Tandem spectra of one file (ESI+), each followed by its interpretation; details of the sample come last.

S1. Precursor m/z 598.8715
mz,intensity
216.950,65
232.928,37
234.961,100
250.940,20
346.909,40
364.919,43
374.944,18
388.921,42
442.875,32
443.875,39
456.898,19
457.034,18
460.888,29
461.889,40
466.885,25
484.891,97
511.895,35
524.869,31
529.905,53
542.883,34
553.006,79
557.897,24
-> Likely inorganic or metal-containing ion. Confidence 0.80. Retention time: 107 s.

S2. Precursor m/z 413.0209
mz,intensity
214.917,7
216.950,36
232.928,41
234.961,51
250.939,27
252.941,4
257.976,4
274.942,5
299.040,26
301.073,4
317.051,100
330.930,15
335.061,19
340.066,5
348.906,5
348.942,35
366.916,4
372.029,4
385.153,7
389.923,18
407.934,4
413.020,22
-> Likely inorganic or metal-containing ion. Confidence 0.65. Retention time: 107 s.

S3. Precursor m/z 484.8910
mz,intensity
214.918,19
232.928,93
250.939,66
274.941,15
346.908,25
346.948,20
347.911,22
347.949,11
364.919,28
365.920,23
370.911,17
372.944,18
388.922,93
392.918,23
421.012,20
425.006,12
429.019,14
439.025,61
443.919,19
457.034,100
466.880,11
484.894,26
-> Likely inorganic or metal-containing ion. Confidence 0.80. Retention time: 107 s.

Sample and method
Source given for the study: Viridiplantae
MS platform: Orbitrap Fusion
Setting: botanical garden, adult live plants
Project: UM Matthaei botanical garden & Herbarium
